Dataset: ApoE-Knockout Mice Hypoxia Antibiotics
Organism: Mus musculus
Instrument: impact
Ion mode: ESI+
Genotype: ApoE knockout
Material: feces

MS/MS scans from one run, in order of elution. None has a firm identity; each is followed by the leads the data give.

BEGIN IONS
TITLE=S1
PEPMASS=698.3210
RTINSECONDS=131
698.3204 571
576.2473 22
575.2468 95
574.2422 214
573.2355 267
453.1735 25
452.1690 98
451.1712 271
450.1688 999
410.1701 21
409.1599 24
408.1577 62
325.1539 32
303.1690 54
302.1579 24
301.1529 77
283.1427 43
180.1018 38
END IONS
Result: C35H48N5O8S+; most likely C35H47N5O8S as [M+H]+. No structure assigned.
Chance of each structure for C35H47N5O8S [M+H]+: C=CC1=C(C)C(Cc2[nH]c(Cc3[nH]c(CC4NC(=O)C(CC)=C4C)c(C)c3CCC(=O)O)c(CCC(=O)NCCS(=O)(=O)O)c2C)NC1=O (in silico) (0.15) | not listed (0.85)
Peaks: 698.3204: C35H48N5O8S+ precursor | 573.2355: C28H37N4O7S+ | 452.1690: C25H26NO7+ | 408.1577: C19H26N3O5S+ | 303.1690: C17H23N2O3+

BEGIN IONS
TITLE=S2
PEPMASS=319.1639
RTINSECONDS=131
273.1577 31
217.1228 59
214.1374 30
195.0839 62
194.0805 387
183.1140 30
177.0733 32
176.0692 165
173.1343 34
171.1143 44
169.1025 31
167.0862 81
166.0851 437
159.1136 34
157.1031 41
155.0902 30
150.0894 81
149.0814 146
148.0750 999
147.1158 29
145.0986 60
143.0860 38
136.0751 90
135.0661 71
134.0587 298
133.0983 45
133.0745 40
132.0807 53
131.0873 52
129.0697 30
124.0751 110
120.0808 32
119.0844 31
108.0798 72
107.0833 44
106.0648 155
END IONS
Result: C17H23N2O4+; most likely C17H22N2O4 as [M+H]+. No structure assigned.
Peaks: 194.0805: C10H12NO3+ | 176.0692: C10H10NO2+ | 166.0851: C9H12NO2+ | 148.0750: C9H10NO+ | 136.0751: C8H10NO+ | 134.0587: C8H8NO+ | 133.0745: C8H9N2+ | 132.0807: C9H10N+ | 124.0751: C7H10NO+ | 108.0798: C7H10N+ | 106.0648: C7H8N+

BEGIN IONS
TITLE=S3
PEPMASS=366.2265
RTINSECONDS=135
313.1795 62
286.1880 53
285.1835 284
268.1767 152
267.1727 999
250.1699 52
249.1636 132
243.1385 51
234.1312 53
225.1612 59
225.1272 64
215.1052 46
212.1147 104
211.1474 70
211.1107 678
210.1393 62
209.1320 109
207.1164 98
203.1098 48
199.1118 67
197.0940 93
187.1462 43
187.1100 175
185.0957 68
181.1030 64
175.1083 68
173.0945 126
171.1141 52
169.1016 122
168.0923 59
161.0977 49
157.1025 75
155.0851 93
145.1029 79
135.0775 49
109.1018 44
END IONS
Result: C20H32NO5+; most likely C20H28O5 as [M+NH4]+. No structure assigned.
Chance of each structure for C20H28O5 [M+NH4]+: CC(CO)c1cc2c(cc1O)C1(C)C(O)CCC(C)(C(=O)O)C1CC2 (0.08) | CC(O)(CO)c1ccc2c(c1)C(O)CC1C(C)(C(=O)O)CCCC21C (in silico) (0.04) | not listed (0.88)
Peaks: 313.1795: C20H25O3+ loss of 2 H2O + NH3 | 285.1835: C19H25O2+ loss of CH7NO3 | 267.1727: C19H23O+ loss of CH9NO4 | 249.1636: C19H21+ | 199.1118: C14H15O+ | 187.1100: C13H15O+ | 185.0957: C13H13O+ | 173.0945: C12H13O+ | 155.0851: C12H11+

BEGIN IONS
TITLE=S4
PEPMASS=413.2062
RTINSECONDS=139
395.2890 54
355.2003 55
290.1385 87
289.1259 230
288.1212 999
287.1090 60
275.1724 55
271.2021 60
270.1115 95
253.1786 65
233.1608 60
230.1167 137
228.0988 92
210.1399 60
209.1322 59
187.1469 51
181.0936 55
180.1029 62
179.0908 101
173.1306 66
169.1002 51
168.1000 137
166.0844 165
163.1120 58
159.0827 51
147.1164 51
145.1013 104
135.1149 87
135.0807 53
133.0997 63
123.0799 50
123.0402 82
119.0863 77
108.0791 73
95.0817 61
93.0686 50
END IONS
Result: Tentative composition C23H29N2O5+.
Peaks: 355.2003: C21H27N2O3+ loss of C2H2O2 | 290.1385: C16H20NO4+ | 288.1212: C16H18NO4+ | 270.1115: C16H16NO3+ | 253.1786: C15H25O3+ | 230.1167: C14H16NO2+ | 209.1322: C16H17+ | 187.1469: C14H19+ | 179.0908: C7H15O5+ | 169.1002: C13H13+ | 147.1164: C11H15+ | 145.1013: C11H13+ | 135.0807: C9H11O+ | 133.0997: C10H13+ | 123.0799: C8H11O+ | 123.0402: C2H7N2O4+ | 93.0686: C7H9+

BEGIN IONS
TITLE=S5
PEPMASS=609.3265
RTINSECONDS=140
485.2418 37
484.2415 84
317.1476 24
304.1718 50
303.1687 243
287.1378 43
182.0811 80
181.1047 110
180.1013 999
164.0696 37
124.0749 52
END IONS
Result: C33H45N4O7+; most likely C33H44N4O7 as [M+H]+. No structure assigned. Class: Tetrapyrroles and derivatives.
Chance of each structure for C33H44N4O7 [M+H]+: CCC1=C(C)C(Cc2[nH]c(Cc3[nH]c(CC4NC(=O)C(C)=C4CCO)c(C)c3CCC(=O)O)c(CCC(=O)O)c2C)NC1=O (0.30) | CC=C1C(=O)NC(Cc2[nH]c(Cc3[nH]c(=CC4NC(=O)C(C)C4CC)c(=CO)c3CCC(=O)O)c(CCC(=O)O)c2C)C1C (0.04) | CCC1C(=O)NC(Cc2[nH]c(Cc3[nH]c(C=C4NC(=O)C(C)C4CC)c(C)c3CCC(=O)O)c(CCC(=O)O)c2C)C1=CO (0.04) | not listed (0.62)
Peaks: 484.2415: C26H34N3O6+ | 303.1687: C17H23N2O3+ | 287.1378: C16H19N2O3+ | 182.0811: C9H12NO3+ | 180.1013: C10H14NO2+ | 124.0749: C7H10NO+

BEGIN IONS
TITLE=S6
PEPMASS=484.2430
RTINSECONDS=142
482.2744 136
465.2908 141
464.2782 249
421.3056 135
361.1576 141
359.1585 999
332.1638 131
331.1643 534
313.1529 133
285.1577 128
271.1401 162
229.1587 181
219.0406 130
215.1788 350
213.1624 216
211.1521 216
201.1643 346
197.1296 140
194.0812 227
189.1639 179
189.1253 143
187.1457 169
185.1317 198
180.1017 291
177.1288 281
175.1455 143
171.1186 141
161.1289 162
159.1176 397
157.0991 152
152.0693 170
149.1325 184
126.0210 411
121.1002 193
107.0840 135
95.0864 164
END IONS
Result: Fragments with one fitting formula: 149.1325 C11H17+, 121.1002 C9H13+.

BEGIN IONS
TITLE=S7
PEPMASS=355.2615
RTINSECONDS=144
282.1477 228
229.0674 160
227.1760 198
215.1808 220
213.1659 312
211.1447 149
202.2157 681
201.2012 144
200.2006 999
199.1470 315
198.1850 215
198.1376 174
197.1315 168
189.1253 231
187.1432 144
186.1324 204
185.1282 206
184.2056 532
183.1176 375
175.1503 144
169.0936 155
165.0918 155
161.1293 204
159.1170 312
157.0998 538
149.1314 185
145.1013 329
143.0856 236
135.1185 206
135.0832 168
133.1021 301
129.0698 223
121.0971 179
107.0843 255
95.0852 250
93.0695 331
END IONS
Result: Ion formula C24H35O2+; adduct and structure open. This scan alone may not settle the call. Some main peaks are unassigned, so the spectrum may be mixed.

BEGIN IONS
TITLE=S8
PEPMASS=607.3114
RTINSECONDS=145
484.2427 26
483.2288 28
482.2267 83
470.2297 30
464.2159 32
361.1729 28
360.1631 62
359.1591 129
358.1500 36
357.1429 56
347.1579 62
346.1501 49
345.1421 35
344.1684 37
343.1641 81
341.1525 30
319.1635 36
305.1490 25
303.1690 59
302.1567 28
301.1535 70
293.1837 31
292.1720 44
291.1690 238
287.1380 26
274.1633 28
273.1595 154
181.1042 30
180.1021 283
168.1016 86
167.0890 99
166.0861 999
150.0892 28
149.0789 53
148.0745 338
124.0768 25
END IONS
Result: Tentative composition C33H43N4O7+. Class: Tetrapyrroles and derivatives.
Peaks: 482.2267: C26H32N3O6+ | 359.1591: C19H23N2O5+ | 357.1429: C19H21N2O5+ | 347.1579: C18H23N2O5+ | 343.1641: C19H23N2O4+ | 303.1690: C17H23N2O3+ | 301.1535: C17H21N2O3+ | 291.1690: C16H23N2O3+ | 273.1595: C16H21N2O2+ | 168.1016: C9H14NO2+ | 166.0861: C9H12NO2+ | 148.0745: C9H10NO+

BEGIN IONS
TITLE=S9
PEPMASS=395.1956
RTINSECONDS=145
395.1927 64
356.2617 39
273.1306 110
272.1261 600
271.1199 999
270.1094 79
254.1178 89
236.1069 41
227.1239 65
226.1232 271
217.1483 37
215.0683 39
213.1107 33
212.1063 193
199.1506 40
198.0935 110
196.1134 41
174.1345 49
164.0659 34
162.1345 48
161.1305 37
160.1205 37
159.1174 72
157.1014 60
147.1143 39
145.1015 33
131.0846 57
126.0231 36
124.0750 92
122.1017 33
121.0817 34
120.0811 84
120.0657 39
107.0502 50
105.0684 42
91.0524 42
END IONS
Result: Tentative composition C23H27N2O4+. This scan alone may not settle the call.
Peaks: 395.1927: C23H27N2O4+ precursor | 272.1261: C16H18NO3+ | 271.1199: C16H17NO3+• | 236.1069: C16H14NO+ | 212.1063: C14H14NO+ | 157.1014: C12H13+ | 131.0846: C10H11+ | 124.0750: C7H10NO+ | 120.0811: C8H10N+ | 105.0684: C8H9+

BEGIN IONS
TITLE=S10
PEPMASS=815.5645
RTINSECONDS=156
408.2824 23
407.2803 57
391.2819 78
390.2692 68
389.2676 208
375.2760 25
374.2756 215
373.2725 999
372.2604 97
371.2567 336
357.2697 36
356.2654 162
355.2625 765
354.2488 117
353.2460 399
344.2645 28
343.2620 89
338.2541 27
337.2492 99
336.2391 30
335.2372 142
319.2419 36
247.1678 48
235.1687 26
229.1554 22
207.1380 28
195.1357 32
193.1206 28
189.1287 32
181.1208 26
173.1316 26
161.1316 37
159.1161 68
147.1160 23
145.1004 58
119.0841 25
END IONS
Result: Fragments with one fitting formula: 159.1161 C12H15+, 145.1004 C11H13+.

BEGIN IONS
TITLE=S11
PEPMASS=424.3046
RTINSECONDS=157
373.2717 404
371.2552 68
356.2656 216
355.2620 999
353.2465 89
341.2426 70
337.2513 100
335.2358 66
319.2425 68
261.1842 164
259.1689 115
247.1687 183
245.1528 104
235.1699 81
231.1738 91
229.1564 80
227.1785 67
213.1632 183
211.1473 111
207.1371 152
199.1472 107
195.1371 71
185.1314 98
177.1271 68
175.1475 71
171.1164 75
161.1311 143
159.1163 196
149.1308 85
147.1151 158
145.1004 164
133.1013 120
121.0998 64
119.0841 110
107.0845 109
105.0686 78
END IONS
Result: Tentative composition C24H42NO5+.

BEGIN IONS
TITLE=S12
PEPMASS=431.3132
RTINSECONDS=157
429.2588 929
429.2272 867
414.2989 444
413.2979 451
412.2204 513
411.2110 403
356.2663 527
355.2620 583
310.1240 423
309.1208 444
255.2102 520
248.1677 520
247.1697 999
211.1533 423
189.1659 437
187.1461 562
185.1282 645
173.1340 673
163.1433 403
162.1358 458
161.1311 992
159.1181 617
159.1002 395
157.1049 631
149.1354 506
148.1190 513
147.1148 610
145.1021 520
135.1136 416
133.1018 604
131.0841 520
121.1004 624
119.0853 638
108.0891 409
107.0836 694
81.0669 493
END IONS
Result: Tentative composition C27H43O4+.

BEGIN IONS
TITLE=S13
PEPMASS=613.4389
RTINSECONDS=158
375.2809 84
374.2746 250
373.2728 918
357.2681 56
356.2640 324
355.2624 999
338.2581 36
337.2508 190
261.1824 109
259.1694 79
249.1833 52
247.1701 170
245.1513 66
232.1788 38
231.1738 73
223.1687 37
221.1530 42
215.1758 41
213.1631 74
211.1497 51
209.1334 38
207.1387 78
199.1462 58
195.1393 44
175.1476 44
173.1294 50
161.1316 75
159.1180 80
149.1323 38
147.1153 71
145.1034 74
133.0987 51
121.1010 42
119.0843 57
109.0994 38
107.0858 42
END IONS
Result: Fragments with one fitting formula: 161.1316 C12H17+, 147.1153 C11H15+, 119.0843 C9H11+.

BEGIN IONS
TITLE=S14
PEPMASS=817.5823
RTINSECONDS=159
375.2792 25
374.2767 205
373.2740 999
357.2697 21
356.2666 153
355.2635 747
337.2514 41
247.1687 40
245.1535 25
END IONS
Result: Ion formula C48H81O10+; adduct and structure open. This scan alone may not settle the call.

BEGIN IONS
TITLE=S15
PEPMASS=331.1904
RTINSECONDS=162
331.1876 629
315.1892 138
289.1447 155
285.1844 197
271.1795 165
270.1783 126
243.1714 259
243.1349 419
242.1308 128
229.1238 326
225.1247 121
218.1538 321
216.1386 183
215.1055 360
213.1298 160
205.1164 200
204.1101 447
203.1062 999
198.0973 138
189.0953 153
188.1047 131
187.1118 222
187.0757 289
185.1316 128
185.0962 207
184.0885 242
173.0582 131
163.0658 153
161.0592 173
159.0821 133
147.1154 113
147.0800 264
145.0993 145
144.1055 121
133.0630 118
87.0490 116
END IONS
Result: C20H27O4+; most likely C20H26O4 as [M+H]+. No structure assigned.

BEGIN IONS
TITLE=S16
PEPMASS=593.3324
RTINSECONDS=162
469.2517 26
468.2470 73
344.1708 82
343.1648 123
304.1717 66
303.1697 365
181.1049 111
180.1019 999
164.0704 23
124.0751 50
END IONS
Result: Tentatively Urobilinogen, CCC1=C(C)C(Cc2[nH]c(Cc3[nH]c(CC4NC(=O)C(C)=C4CC)c(C)c3CCC(=O)O)c(CCC(=O)O)c2C)NC1=O (C33H44N4O6, [M+H]+). Class: Tetrapyrroles and derivatives.
Chance of each structure for C33H44N4O6 [M+H]+: Urobilinogen, CCC1=C(C)C(Cc2[nH]c(Cc3[nH]c(CC4NC(=O)C(C)=C4CC)c(C)c3CCC(=O)O)c(CCC(=O)O)c2C)NC1=O (0.69) | CCC1=C(C)C(Cc2[nH]c(Cc3[nH]c(CC4NC(=O)C(CC)=C4C)c(C)c3CCC(=O)O)c(CCC(=O)O)c2C)NC1=O (0.06) | not listed (0.25)
Peaks: 468.2470: C26H34N3O5+ | 343.1648: C19H23N2O4+ | 303.1697: C17H23N2O3+ | 180.1019: C10H14NO2+ | 124.0751: C7H10NO+
